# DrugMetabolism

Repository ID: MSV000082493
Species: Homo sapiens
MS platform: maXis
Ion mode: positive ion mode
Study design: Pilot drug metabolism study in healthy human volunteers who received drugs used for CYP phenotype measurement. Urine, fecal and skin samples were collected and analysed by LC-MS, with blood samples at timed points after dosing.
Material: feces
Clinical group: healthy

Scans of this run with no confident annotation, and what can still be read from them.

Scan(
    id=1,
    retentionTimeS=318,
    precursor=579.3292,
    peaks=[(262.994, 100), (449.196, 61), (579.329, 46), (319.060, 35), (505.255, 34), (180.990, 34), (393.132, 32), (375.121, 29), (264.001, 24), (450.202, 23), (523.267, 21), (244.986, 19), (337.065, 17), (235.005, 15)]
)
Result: Ion C28H52O10P+, likely [M+H]+ of C28H51O10P; structure open. Another ion of the same compound would help confirm this.
Assigned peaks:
  579.329 = C28H52O10P+ precursor
  523.267 = C24H44O10P+ (loss of C4H8)
  505.255 = C24H42O9P+ (loss of C4H10O)
  449.196 = C20H34O9P+ (loss of C8H18O)
  393.132 = C16H26O9P+ (loss of C12H26O)
  337.065 = C12H18O9P+
  244.986 = C8H6O7P+
  180.990 = C4H6O6P+

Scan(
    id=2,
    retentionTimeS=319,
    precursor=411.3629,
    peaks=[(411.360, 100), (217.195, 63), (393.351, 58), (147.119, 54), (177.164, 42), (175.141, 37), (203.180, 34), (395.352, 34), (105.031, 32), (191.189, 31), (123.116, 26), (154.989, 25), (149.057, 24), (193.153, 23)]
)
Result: Best ion formula, uncertain: C29H47O+. Some main peaks are unassigned, so the spectrum may be mixed.

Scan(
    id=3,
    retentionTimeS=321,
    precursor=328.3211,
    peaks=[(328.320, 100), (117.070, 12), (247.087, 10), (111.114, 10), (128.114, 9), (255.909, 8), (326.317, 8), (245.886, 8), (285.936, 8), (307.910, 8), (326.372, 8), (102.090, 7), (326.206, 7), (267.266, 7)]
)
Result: Best ion formula, uncertain: C20H42NO2+.

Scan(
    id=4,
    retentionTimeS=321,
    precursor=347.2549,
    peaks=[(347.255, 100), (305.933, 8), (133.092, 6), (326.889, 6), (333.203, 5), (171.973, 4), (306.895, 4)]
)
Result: Best ion formula, uncertain: C20H36NaO3+. Another ion of the same compound would help confirm this.

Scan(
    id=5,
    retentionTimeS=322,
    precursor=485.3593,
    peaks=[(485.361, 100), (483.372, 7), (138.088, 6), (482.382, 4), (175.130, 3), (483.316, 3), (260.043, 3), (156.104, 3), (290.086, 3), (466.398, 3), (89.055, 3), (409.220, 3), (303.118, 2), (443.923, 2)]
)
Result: Best ion formula, uncertain: C29H50NaO4+. Another ion of the same compound would help confirm this.

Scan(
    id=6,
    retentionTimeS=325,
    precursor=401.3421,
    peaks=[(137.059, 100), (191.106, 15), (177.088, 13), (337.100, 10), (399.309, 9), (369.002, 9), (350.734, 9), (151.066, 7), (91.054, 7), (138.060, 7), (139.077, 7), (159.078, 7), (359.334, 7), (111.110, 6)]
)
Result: Best ion formula, uncertain: C27H45O2+.
Chance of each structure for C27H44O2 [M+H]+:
  0.05 CC(C)=CCCC(C)CCCC(C)CCCC1(C)CCc2cc(O)cc(C)c2O1
  0.03 CC(=CCCC(C)CCCC1(C)CCc2cc(O)cc(C)c2O1)CCCC(C)C
  0.03 CC(=CCCC1(C)CCc2cc(O)cc(C)c2O1)CCCC(C)CCCC(C)C
  0.89 none of these
Assigned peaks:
  191.106 = C12H15O2+
  159.078 = C11H11O+
  137.059 = C8H9O2+
  91.054 = C7H7+

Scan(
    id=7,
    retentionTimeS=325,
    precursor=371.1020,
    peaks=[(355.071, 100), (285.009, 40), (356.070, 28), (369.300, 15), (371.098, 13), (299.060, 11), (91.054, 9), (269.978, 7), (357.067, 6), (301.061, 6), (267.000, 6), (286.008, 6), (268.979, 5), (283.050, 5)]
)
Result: Reads as siloxane background ion.

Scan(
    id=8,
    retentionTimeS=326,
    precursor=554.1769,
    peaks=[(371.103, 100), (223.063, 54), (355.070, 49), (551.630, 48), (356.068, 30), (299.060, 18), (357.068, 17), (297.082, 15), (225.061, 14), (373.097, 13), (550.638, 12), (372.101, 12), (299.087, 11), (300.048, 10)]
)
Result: Reads as siloxane background ion.

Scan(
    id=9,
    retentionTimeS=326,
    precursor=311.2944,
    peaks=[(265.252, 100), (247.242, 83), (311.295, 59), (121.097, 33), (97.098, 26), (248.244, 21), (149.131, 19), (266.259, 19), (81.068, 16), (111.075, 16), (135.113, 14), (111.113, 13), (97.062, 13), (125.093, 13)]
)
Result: Tentatively the lipid FA 18:1 ethyl ester (C20H38O2, [M+H]+). A better scan would help confirm this.
Assigned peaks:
  311.295 = C20H39O2+ precursor
  265.252 = C18H33O+ (loss of C2H6O)
  247.242 = C18H31+ (loss of C2H8O2)
  149.131 = C11H17+ (loss of C9H22O2)
  81.068 = C6H9+

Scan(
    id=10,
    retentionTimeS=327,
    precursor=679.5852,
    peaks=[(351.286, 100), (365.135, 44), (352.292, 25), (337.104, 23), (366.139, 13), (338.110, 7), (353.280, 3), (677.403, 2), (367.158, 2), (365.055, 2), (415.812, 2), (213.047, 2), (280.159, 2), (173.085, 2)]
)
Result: The ion is C40H80NaO6+.

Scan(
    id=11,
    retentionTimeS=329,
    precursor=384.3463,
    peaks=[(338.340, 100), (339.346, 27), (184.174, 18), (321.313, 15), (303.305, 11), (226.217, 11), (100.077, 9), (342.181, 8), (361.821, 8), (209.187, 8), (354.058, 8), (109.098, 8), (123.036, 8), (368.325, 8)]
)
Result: Ion C23H46NO3+, likely [M+H]+ of C23H45NO3; structure open.
Assigned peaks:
  338.340 = C22H44NO+ (loss of CH2O2)
  321.313 = C22H41O+ (loss of CH5NO2)
  303.305 = C22H39+ (loss of CH7NO3)
  226.217 = C14H28NO+ (loss of C9H18O2)

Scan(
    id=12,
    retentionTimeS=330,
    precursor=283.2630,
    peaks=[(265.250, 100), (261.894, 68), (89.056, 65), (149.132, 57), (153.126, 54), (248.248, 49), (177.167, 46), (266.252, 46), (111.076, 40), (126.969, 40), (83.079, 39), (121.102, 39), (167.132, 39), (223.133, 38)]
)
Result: Best ion formula, uncertain: C18H35O2+. Some main peaks are unassigned, so the spectrum may be mixed.

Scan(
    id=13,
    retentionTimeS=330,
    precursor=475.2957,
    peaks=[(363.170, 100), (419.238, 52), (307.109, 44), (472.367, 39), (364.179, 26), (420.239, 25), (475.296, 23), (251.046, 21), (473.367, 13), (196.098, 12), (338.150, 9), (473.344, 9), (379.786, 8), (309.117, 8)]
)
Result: [M+H]+ of C28H43O4P; best candidate, uncertain: bis(2,4-ditert-butylphenyl) hydrogen phosphate, CC(C)(C)c1ccc(OP(=O)(O)Oc2ccc(C(C)(C)C)cc2C(C)(C)C)c(C(C)(C)C)c1. A better scan would help confirm this.
Chance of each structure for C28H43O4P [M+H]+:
  0.54 bis(2,4-ditert-butylphenyl) hydrogen phosphate, CC(C)(C)c1ccc(OP(=O)(O)Oc2ccc(C(C)(C)C)cc2C(C)(C)C)c(C(C)(C)C)c1
  0.46 none of these
Assigned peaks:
  475.296 = C28H44O4P+ precursor
  363.170 = C20H28O4P+ (loss of C8H16)
  307.109 = C16H20O4P+ (loss of C12H24)

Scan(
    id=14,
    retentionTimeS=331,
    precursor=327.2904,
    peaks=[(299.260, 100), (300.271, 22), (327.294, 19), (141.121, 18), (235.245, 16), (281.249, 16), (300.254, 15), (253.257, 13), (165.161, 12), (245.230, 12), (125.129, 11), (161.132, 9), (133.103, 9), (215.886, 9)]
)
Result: Best ion formula, uncertain: C20H39O3+. A better scan would help confirm this.

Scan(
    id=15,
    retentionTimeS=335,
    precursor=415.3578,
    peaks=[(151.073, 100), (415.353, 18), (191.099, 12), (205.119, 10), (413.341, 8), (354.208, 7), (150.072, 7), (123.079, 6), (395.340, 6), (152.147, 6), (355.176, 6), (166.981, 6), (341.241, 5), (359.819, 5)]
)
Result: Best ion formula, uncertain: C28H47O2+. A better scan would help confirm this.
Chance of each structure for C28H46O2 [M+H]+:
  0.10 CC(C)=CCCC(C)CCCC(C)CCCC1(C)CCc2cc(O)c(C)c(C)c2O1
  0.10 CC(=CCCC1(C)CCc2cc(O)c(C)c(C)c2O1)CCCC(C)CCCC(C)C
  0.08 CC(=CCCC(C)CCCC1(C)CCc2cc(O)c(C)c(C)c2O1)CCCC(C)C
  0.06 CC(=CCCC(C)CCCC1(C)CCc2c(C)c(O)cc(C)c2O1)CCCC(C)C
  0.05 CC(=CCCC1(C)CCc2c(C)c(O)cc(C)c2O1)CCCC(C)CCCC(C)C
  0.61 none of these
Assigned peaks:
  415.353 = C28H47O2+ precursor
  205.119 = C13H17O2+
  151.073 = C9H11O2+
  123.079 = C8H11O+

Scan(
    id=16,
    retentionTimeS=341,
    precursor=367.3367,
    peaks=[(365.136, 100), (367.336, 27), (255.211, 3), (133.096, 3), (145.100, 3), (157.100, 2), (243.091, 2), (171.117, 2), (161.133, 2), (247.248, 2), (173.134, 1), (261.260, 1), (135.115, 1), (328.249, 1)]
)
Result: Best ion formula, uncertain: C27H43+. A better scan would help confirm this. Some main peaks are unassigned, so the spectrum may be mixed.

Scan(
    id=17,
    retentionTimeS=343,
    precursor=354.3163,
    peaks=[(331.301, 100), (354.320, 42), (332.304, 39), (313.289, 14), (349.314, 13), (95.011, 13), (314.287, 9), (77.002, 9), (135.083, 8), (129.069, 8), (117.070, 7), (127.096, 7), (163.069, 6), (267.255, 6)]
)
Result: Small ions: 117.070 C9H9+.

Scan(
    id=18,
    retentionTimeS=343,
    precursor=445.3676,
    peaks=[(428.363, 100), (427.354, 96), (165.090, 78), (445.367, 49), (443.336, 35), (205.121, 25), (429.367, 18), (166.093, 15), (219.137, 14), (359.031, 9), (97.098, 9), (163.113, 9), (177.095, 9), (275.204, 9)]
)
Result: Ion C29H49O3+, likely [M+H]+ of C29H48O3; structure open. Likely class: Prenol lipids.
Chance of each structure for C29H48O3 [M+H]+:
  0.04 Cc1c(C)c2c(c(C)c1O)CC(=O)C(C)(CCCC(C)CCCC(C)CCCC(C)C)O2
  0.03 Cc1c(C)c2c(c(C)c1O)CCC(C)(CCCC(C)CCCC(C)CCCC(C)C=O)O2 (in silico)
  0.03 Cc1c(C)c2c(c(C)c1O)CCC(C)(CCCC(C)CCCC(C)CCCC1(C)CO1)O2 (in silico)
  0.90 none of these
Assigned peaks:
  445.367 = C29H49O3+ precursor
  427.354 = C29H47O2+ (loss of H2O)
  219.137 = C14H19O2+
  205.121 = C13H17O2+
  165.090 = C10H13O2+

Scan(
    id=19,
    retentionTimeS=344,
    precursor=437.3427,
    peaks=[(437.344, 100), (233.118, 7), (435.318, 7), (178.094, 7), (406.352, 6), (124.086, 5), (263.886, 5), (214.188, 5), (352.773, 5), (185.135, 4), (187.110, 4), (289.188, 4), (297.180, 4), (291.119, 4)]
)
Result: Best ion formula, uncertain: C30H45O2+. A better scan would help confirm this.

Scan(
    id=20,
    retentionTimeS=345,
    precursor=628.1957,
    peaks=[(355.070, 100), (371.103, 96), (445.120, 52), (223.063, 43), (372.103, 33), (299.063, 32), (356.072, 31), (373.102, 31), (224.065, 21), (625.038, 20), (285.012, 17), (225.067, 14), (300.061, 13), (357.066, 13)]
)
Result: Reads as siloxane background ion. A better scan would help confirm this.

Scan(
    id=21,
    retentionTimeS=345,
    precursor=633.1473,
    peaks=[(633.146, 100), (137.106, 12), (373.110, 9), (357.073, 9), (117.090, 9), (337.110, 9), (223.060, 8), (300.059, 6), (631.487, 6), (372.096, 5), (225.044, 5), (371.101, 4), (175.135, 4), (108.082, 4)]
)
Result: Best ion formula, uncertain: C27H30NaO16+. A better scan would help confirm this.

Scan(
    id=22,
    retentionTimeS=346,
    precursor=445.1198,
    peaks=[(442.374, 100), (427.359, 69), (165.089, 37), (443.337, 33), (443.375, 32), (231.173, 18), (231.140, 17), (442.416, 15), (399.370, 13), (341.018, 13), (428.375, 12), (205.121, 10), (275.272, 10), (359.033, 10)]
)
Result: Reads as siloxane background ion. A better scan would help confirm this.

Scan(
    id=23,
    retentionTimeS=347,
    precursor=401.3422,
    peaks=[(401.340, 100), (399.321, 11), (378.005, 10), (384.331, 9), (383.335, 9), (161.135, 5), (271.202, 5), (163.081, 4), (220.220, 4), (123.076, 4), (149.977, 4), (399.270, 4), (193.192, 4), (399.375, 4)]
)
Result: Best ion formula, uncertain: C27H45O2+.

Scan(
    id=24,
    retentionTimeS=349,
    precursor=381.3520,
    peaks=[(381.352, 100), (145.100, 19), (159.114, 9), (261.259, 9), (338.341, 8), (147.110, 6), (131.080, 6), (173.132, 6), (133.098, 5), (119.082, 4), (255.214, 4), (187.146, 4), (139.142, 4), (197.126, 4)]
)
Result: Best ion formula, uncertain: C28H45+. A better scan would help confirm this.

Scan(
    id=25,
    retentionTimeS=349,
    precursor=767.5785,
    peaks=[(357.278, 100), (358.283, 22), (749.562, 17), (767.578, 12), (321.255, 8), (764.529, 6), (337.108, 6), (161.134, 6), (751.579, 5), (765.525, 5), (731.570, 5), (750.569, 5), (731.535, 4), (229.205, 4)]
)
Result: [M+H]+ of C48H78O7; probably CC(CCC(=O)OC(=O)CCC(C)C1CCC2C3C(O)CC4CC(O)CCC4(C)C3CCC12C)C1CCC2C3C(O)CC4CC(O)CCC4(C)C3CCC12C or a near isomer.
Chance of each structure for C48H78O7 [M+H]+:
  0.09 CC(CCC(=O)OC1CCC2(C)C(C1)CC(O)C1C2CCC2(C)C(C(C)CCC(=O)O)CCC12)C1CCC2C3C(O)CC4CC(O)CCC4(C)C3CCC12C
  0.09 CC(CCC(=O)OC1CCC2(C)C(C1)CC(O)C1C2CCC2(C)C(C(C)CCC(=O)O)CCC12)C1CCC2C3CC(O)C4CC(O)CCC4(C)C3CCC12C
  0.05 CC(CCC(=O)OC(=O)CCC(C)C1CCC2C3C(O)CC4CC(O)CCC4(C)C3CCC12C)C1CCC2C3C(O)CC4CC(O)CCC4(C)C3CCC12C
  0.05 CC(CCC(=O)OC1CCC2(C)C(CCC3C2CC(O)C2(C)C(C(C)CCC(=O)O)CCC32)C1)C1CCC2C3CCC4CC(O)CCC4(C)C3CC(O)C12C
  0.72 none of these
Assigned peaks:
  767.578 = C48H79O7+ precursor
  749.562 = C48H77O6+ (loss of H2O)
  357.278 = C24H37O2+
  337.108 = C20H17O5+
  321.255 = C24H33+

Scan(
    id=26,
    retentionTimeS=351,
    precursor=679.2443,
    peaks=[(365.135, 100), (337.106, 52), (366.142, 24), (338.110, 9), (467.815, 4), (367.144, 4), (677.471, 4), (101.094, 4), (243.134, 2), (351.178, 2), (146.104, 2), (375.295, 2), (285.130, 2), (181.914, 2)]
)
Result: Not annotated.

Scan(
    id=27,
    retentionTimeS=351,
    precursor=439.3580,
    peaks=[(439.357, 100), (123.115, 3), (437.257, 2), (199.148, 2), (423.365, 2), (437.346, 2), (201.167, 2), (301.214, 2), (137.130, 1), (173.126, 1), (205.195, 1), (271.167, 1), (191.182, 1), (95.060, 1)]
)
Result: Best ion formula, uncertain: C30H47O2+.

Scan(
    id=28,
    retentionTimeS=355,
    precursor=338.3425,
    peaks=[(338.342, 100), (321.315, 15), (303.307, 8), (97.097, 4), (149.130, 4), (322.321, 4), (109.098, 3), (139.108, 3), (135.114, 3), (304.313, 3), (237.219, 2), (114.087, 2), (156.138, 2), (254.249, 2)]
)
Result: Probably FA 22:1 amide, C22H43NO, as [M+H]+.

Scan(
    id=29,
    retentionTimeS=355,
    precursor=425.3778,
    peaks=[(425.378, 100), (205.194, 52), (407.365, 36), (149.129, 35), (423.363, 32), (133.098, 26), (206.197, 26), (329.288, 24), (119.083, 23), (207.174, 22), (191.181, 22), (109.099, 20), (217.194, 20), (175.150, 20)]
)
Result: The ion is C30H49O+.
